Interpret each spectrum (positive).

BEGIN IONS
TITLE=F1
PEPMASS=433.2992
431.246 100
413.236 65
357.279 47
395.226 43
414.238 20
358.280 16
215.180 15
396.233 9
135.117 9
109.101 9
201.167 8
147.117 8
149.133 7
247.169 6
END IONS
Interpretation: Best ion formula, uncertain: C26H41O5+. Some main peaks are unassigned, so the spectrum may be mixed. Eluted at 6.0 min.

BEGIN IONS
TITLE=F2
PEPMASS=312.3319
88.075 100 C4H10NO+
102.090 44 C5H12NO+
69.070 23 C5H9+
83.086 20 C6H11+
74.060 18 C3H8NO+
100.075 17 C5H10NO+
70.063 17 C4H8N+
95.086 16 C7H11+
97.101 15 C7H13+
84.085 13
END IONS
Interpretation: Likely formula C20H41NO ([M+H]+, ion C20H42NO+). Eluted at 9.2 min.
Candidates for C20H41NO [M+H]+, with the chance of each: 17% Icosanamide, CCCCCCCCCCCCCCCCCCCC(N)=O | 83% none of these

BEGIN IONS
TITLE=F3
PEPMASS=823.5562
821.523 100
465.248 28 C25H37O8+
447.238 24
805.532 24 C48H78KO7+ (H2O lost)
806.535 21
449.257 19 C31H38K+
431.250 19 C24H40KO4+
437.264 17
448.244 14
610.379 12
466.253 12
417.333 10 C27H45O3+
429.232 9
432.250 9
END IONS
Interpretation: Best ion formula, uncertain: C48H80KO8+. Another ion of the same compound would help confirm this. Eluted at 5.6 min.

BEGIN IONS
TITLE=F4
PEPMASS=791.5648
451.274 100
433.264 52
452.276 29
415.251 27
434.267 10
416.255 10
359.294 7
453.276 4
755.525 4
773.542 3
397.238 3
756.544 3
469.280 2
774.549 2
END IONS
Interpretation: Best ion formula, uncertain: C48H80KO6+. Another ion of the same compound would help confirm this. Eluted at 6.9 min.

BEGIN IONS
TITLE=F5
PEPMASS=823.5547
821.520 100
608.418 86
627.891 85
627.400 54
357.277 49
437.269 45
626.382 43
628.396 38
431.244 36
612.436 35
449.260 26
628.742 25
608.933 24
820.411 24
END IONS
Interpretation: Best ion formula, uncertain: C48H80KO8+. Another ion of the same compound would help confirm this. Eluted at 6.0 min.

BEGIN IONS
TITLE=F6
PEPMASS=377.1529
243.089 100 C12H11N4O2+
172.086 50 C10H10N3+
198.065 21 C11H8N3O+
120.080 21 C8H10N+
244.089 17
216.079 16 C16H10N+
164.077 13
359.140 11
200.081 8 C11H10N3O+
130.065 7 C9H8N+
235.110 7
175.086 7 C10H11N2O+
94.064 6 C6H8N+
336.955 6
END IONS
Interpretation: [M+H]+ of C17H20N4O6; best candidate, uncertain: Riboflavin, Cc1cc2nc3c(=O)[nH]c(=O)nc-3n(CC(O)C(O)C(O)CO)c2cc1C. Eluted at 2.8 min.
Candidates for C17H20N4O6 [M+H]+, with the chance of each: 63% Riboflavin, Cc1cc2nc3c(=O)[nH]c(=O)nc-3n(CC(O)C(O)C(O)CO)c2cc1C | 37% none of these

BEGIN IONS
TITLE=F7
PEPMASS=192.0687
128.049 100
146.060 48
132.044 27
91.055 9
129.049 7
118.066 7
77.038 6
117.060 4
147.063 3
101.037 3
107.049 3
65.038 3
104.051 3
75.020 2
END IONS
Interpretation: Likely calcium adduct ion: CaC7H12N4+. Eluted at 2.6 min.

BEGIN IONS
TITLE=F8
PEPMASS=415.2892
413.237 100
357.278 91 C24H37O2+ (C2H2O2 lost)
395.225 45
358.281 44
135.116 40 C10H15+
119.085 32 C9H11+
161.133 32 C12H17+
149.132 30 C11H17+
261.185 29 C17H25O2+
105.070 28 C8H9+
396.225 28
121.100 26 C9H13+
133.102 25 C10H13+
109.101 25 C8H13+
END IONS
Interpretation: Best ion formula, uncertain: C26H39O4+. Possibly formed in the source. Eluted at 6.0 min.

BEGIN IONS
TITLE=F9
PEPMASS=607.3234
166.086 100 C9H12NO2+
291.169 36 C16H23N2O3+
273.160 26
148.075 21 C9H10NO+
167.089 10
292.172 9
482.229 7
180.103 6 C10H14NO2+
168.102 4 C9H14NO2+
274.161 4
303.173 3
293.184 3
357.144 3
231.150 3
END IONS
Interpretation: Likely formula C33H42N4O7 ([M+H]+, ion C33H43N4O7+). Eluted at 4.8 min.

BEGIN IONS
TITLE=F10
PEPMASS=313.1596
120.081 100 C8H10N+
103.053 18 C8H7+
84.082 11 C5H10N+
121.083 8
208.057 5
93.071 5 C7H9+
91.053 5 C7H7+
109.076 4 C6H9N2+
168.062 4
131.001 4
136.084 4
79.057 4
174.120 4
108.040 4
END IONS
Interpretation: Best ion formula, uncertain: C18H21N2O3+. This scan alone may not settle the call. Eluted at 3.2 min.
Candidates for C18H20N2O3 [M+H]+, with the chance of each: 48% Phe-Phe, NC(Cc1ccccc1)C(=O)NC(Cc1ccccc1)C(=O)O | 52% none of these

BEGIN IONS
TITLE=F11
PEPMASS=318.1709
180.101 100 C10H14NO2+
84.081 47 C5H10N+
257.096 29
218.095 28 C16H12N+
137.060 27 C8H9O2+
162.090 26 C10H12NO+
155.054 26
270.204 25
302.172 25
123.045 24
193.056 23
265.178 22
201.073 21
136.075 21 C8H10NO+
END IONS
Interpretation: Best ion formula, uncertain: C18H24NO4+. Eluted at 3.4 min.
Candidates for C18H23NO4 [M+H]+, with the chance of each: 13% Pandamarilactonine A, CC1=CC(=CCCCN2CCCC2C2C=C(C)C(=O)O2)OC1=O | 87% none of these

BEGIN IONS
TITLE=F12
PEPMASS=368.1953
132.011 100
86.006 41
119.086 32 C9H11+
117.070 24 C9H9+
308.166 22
322.184 20 C15H24N5O3+ (CH2O2 lost)
219.121 19
133.101 16 C10H13+
133.014 14
105.070 13 C8H9+
145.101 13 C11H13+
131.087 11 C10H11+
134.008 11
262.166 10
END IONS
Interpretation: Best ion formula, uncertain: C16H26N5O5+. The call may need more than this one scan. Eluted at 4.9 min.
Candidates for C16H25N5O5 [M+H]+, with the chance of each: 11% CC(NC(=O)C1CCCN1C=O)C(=O)NCC(=O)N1CCCC1C(N)=O (in silico) | 89% none of these

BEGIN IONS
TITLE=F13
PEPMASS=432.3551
414.336 100 C27H44NO2+ (H2O lost)
415.339 29
112.075 28 C6H10NO+
273.223 9
161.132 7 C12H17+
84.081 6 C5H10N+
255.210 6 C19H27+
430.332 5
113.080 5
416.345 5
124.111 4
274.223 3
162.132 3
147.118 2
END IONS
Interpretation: [M+H]+ of C27H45NO3; a weak lead is CC1CNC2C(C)C3C(CC4C5CCC6CC(O)CCC6(C)C5CCC43C)OC2(O)C1 or something close to it. Class: Steroids and steroid derivatives. Eluted at 4.5 min.
Candidates for C27H45NO3 [M+H]+, with the chance of each: 35% CC1CNC2C(C)C3C(CC4C5CCC6CC(O)CCC6(C)C5CCC43C)OC2(O)C1 | 6% CC1CNC2(CC1O)OC1CC3C4CCC5CC(O)CCC5(C)C4CCC3(C)C1C2C | 3% Peimine, CC1CCC2N(C1)CC1C3CC4C(CC(O)C5CC(O)CCC54C)C3CCC1C2(C)O | 56% none of these

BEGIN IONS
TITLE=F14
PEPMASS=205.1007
118.065 100 C8H8N+ (C3H5NO2 lost)
143.073 48
115.054 47 C9H7+ (C2H6N2O2 lost)
117.058 32
142.065 26 C10H8N+ (CH5NO2 lost)
146.060 25 C9H8NO+ (C2H5NO lost)
132.081 21 C9H10N+ (C2H3NO2 lost)
91.054 21 C7H7+
144.080 19 C10H10N+ (CH3NO2 lost)
130.065 19 C9H8N+ (C2H5NO2 lost)
116.059 12
119.068 6
170.062 5
159.091 4 C10H11N2+ (CH2O2 lost)
END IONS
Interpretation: Likely formula C11H12N2O2 ([M+H]+, ion C11H13N2O2+). Class: Indoles and derivatives. Eluted at 0.9 min.
Candidates for C11H12N2O2 [M+H]+, with the chance of each: 16% Tryptophan, NC(Cc1c[nH]c2ccccc12)C(=O)O | 84% none of these

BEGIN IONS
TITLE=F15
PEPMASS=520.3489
184.074 100
104.107 21 C5H14NO+
517.338 9
185.074 7
455.280 7
215.140 6 C15H19O+
491.313 5 C25H48O7P+ (CH3N lost)
167.145 5
END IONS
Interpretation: Likely formula C26H50NO7P ([M+H]+, ion C26H51NO7P+). Eluted at 6.3 min.

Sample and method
Organism: Homo sapiens
Instrument: maXis
Preparation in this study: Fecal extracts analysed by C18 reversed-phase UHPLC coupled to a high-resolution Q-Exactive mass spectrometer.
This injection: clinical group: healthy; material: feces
Project: IBD Severity Part 2 Human Samples
Repository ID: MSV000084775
